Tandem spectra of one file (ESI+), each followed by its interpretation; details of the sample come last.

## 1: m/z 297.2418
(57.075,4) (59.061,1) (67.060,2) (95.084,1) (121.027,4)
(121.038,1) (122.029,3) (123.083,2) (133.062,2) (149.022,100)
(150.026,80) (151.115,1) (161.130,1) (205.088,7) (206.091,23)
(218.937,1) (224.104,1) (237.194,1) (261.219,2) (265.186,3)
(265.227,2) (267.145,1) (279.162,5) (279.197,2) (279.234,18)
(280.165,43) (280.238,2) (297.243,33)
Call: Tentative composition C18H33O3+. This spectrum alone may not be enough to confirm it. Retention time: 71 s.

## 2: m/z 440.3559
(71.087,1) (89.061,5)[C4H9O2+] (102.131,1) (120.089,1) (133.086,6)[C6H13O3+]
(135.112,1) (177.111,3) (180.979,1) (185.192,4) (221.133,1)
(229.217,3)[C14H29O2+] (239.147,2) (273.238,3) (283.180,10) (293.209,1)
(321.212,1) (377.301,2) (377.327,1) (387.314,4) (405.315,5)
(405.334,2) (405.356,2) (422.341,3) (422.354,3) (423.226,1)
(423.243,2) (423.334,68)[C22H47O7+ loss of NH3] (440.358,100)[C22H50NO7+ (precursor)]
Call: Tentative composition C22H50NO7+. This scan alone may not settle the call. Retention time: 71 s.
Structure candidates for C22H46O7 [M+NH4]+, most likely first: 0.35 CCCCCCCCCCOCCOCCOCCOCCOCCOCCO; 0.03 CC(C)CCCCCCCOCCOCCOCCOCCOCCOCCO; 0.62 something else

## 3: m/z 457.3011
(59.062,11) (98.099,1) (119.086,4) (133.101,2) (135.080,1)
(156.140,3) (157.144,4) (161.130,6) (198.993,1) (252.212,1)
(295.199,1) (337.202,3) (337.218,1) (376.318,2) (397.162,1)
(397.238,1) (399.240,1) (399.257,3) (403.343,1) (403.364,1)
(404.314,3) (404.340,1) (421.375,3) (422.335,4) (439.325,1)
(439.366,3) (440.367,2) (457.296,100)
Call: Small ions: 133.101 C10H13+, 119.086 C9H11+. Formula: undetermined. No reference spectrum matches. Retention time: 71 s.

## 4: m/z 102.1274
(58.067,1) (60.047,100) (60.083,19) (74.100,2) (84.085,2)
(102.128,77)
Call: Tentative composition C6H16N+. Retention time: 73 s.

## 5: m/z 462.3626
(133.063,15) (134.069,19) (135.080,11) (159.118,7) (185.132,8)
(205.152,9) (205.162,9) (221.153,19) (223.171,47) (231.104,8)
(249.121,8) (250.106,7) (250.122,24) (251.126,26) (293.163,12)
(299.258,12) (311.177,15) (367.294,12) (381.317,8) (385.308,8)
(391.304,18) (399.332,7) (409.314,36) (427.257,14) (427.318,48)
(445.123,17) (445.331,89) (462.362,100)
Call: Small ions: 159.118 C12H15+. Formula: undetermined. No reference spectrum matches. Retention time: 76 s.

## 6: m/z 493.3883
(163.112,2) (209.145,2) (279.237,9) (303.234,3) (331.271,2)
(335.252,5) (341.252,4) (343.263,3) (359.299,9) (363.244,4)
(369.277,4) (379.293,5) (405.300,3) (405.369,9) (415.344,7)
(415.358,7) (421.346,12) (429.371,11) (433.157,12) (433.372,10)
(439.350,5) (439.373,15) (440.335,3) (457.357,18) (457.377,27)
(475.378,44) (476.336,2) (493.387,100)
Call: Tentative composition C30H53O5+. This scan alone may not settle the call. Retention time: 81 s.

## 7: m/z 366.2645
(88.079,3) (88.113,100)[C5H14N+] (133.085,3) (177.111,1) (195.125,12)[C11H17NO2+•]
(267.158,3) (279.078,1) (279.094,3) (279.109,1) (331.254,1)
(349.299,19) (366.267,41)[C21H36NO4+ (precursor)]
Call: Tentative composition C21H36NO4+. Retention time: 89 s.

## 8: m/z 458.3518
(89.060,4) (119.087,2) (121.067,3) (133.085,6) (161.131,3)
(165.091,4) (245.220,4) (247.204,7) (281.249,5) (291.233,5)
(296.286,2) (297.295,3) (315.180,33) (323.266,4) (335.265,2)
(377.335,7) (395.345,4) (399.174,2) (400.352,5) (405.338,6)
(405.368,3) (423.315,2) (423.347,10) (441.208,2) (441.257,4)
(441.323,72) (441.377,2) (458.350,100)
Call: Mass differences fit NH3 to 441.323. Small ions: 89.060 C4H9O2+. Formula: undetermined. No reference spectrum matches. Retention time: 89 s.

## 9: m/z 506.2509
(104.107,1) (105.070,12)[C8H9+] (111.044,1) (119.050,4) (184.073,3)
(233.115,2) (247.098,1) (249.113,15)[C14H17O4+] (263.085,1) (293.101,2)
(365.271,25) (369.169,9)[C22H25O5+ loss of C8H11NO] (383.148,5)[C22H23O6+ loss of C8H13N] (455.180,4) (455.204,1)
(470.405,1) (471.355,1) (473.200,1) (475.770,3) (478.319,3)
(488.412,1) (489.226,100)[C30H33O6+ loss of NH3] (489.350,2) (489.384,2)
Call: Tentative composition C30H36NO6+. Retention time: 89 s.

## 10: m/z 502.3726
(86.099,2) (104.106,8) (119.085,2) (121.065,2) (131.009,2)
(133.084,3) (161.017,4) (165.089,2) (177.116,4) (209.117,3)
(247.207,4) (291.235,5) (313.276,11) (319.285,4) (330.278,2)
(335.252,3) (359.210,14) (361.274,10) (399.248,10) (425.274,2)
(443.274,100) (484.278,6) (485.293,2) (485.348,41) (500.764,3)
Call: Tentative composition C27H52NO7+. Retention time: 92 s.

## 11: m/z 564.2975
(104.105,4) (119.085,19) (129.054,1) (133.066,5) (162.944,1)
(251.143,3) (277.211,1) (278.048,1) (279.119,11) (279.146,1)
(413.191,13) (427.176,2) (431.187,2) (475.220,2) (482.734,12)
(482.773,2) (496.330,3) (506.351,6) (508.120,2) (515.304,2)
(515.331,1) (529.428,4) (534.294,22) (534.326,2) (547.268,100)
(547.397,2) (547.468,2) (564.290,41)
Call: Mass differences fit NH3 to 547.268. Small ions: 119.085 C9H11+. Formula: undetermined. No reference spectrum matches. Retention time: 92 s.

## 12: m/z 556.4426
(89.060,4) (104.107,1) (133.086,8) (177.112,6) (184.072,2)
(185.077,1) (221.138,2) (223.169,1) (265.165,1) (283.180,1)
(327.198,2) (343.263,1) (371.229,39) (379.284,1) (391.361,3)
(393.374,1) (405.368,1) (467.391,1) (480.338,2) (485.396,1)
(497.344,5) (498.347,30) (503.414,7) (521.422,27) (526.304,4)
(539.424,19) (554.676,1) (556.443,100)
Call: Tentative composition C28H62NO9+. This spectrum alone may not be enough to confirm it. Retention time: 94 s.

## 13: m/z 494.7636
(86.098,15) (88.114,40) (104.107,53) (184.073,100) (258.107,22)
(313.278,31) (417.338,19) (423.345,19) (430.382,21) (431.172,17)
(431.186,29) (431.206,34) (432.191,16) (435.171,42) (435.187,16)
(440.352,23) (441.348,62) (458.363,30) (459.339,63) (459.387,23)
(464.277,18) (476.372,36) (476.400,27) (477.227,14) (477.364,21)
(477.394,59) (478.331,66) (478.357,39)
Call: Small ions: 104.107 C5H14NO+. Formula: undetermined. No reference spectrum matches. Retention time: 100 s.

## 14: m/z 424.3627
(89.060,13) (133.086,20) (151.096,2) (177.112,6) (195.122,3)
(221.137,1) (239.150,100)[C10H23O6+ loss of C12H27N] (407.262,3) (407.337,54)[C22H47O6+ loss of NH3] (424.364,99)[C22H50NO6+ (precursor)]
Call: [M+NH4]+ of C22H46O6; probably Laureth-5, CCCCCCCCCCCCOCCOCCOCCOCCOCCO or a near isomer. Class: Organooxygen compounds. Retention time: 101 s.
Structure candidates for C22H46O6 [M+NH4]+, most likely first: 0.78 Laureth-5, CCCCCCCCCCCCOCCOCCOCCOCCOCCO; 0.04 CCCCCCCCCCC(C)OCCOCCOCCOCCOCCO; 0.18 something else

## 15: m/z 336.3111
(85.097,2) (89.060,16) (107.069,1) (133.085,7) (151.096,100)[C6H15O4+ loss of C12H27N]
(319.285,39)[C18H39O4+ loss of NH3] (336.313,37)[C18H42NO4+ (precursor)]
Call: [M+NH4]+ of C18H38O4; probably Triethylene Glycol Monododecyl Ether, CCCCCCCCCCCCOCCOCCOCCO or a near isomer. Class: Organooxygen compounds. Retention time: 109 s.
Structure candidates for C18H38O4 [M+NH4]+, most likely first: 0.70 Triethylene Glycol Monododecyl Ether, CCCCCCCCCCCCOCCOCCOCCO; 0.06 2-[2-[2-(10-methylundecoxy)ethoxy]ethoxy]ethanol, CC(C)CCCCCCCCCOCCOCCOCCO; 0.05 2-[2-[2-(3-methylundecoxy)ethoxy]ethoxy]ethanol, CCCCCCCCC(C)CCOCCOCCOCCO; 0.04 2-[2-[2-(9-methylundecoxy)ethoxy]ethoxy]ethanol, CCC(C)CCCCCCCCOCCOCCOCCO; 0.03 2-[2-[2-(5-methylundecoxy)ethoxy]ethoxy]ethanol, CCCCCCC(C)CCCCOCCOCCOCCO; 0.12 something else

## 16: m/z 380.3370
(89.060,14) (102.128,7) (107.071,1) (133.086,16) (151.095,4)
(177.113,6) (195.123,100)[C8H19O5+ loss of C12H27N] (251.050,5) (319.190,2) (320.204,11)
(363.313,82) (380.338,59)[C20H46NO5+ (precursor)]
Call: [M+NH4]+ of C20H42O5; probably 3,6,9,12-Tetraoxatetracosan-1-ol, CCCCCCCCCCCCOCCOCCOCCOCCO or a near isomer. Class: Organooxygen compounds. Retention time: 109 s.
Structure candidates for C20H42O5 [M+NH4]+, most likely first: 0.79 3,6,9,12-Tetraoxatetracosan-1-ol, CCCCCCCCCCCCOCCOCCOCCOCCO; 0.04 2-[2-[2-[2-(3-methylundecoxy)ethoxy]ethoxy]ethoxy]ethanol, CCCCCCCCC(C)CCOCCOCCOCCOCCO; 0.17 something else

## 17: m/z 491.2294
(117.009,3) (135.020,1) (147.020,2) (159.019,1) (165.031,8)[C5H10O4P+]
(183.041,14) (211.134,2) (229.002,40)[C5H11O6P2+] (379.106,9)[C15H25O7P2+ loss of C8H16] (417.164,2)
(435.172,100)[C19H33O7P2+ loss of C4H8] (474.363,2) (491.235,24)[C23H41O7P2+ (precursor)]
Call: Tentative composition C23H41O7P2+. Class: Benzene and substituted derivatives. Retention time: 110 s.

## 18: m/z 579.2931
(59.062,3) (88.115,1) (300.194,2) (301.074,2) (301.141,100)[C16H22NaO4+]
(355.219,8) (458.204,1) (458.233,2) (519.249,2) (520.342,2)
(521.338,2) (521.365,2) (522.364,2) (549.168,1) (561.505,2)
(577.567,2) (579.298,37)[C32H44NaO8+ (precursor)]
Call: Tentative composition C32H44NaO8+. This scan alone may not settle the call. Retention time: 110 s.

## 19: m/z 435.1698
(57.075,1) (59.066,1) (82.990,1) (83.050,2) (117.011,6)
(129.008,1) (135.022,2) (147.021,5)[C5H8O3P+] (147.115,2) (159.023,2)
(165.030,12)[C5H10O4P+] (183.040,17) (198.992,1) (210.996,2) (211.056,1)
(215.076,2) (229.002,46)[C5H11O6P2+] (279.225,1) (319.196,2) (334.175,3)
(361.102,1) (379.109,10)[C15H25O7P2+ loss of C4H8] (399.333,3) (417.168,3) (417.346,7)
(418.214,1) (435.167,100)[C19H33O7P2+ (precursor)]
Call: Likely formula C19H32O7P2 ([M+H]+, ion C19H33O7P2+). Retention time: 111 s.
Structure candidates for C19H32O7P2 [M+H]+, most likely first: 0.18 CC(C)(C)c1ccc(OP2OCC(CO)(COP(O)O)CO2)c(C(C)(C)C)c1 (in silico); 0.82 something else

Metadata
Run type: pooled QC
Method: reversed-phase LC-MS positive mode QTOF
Project: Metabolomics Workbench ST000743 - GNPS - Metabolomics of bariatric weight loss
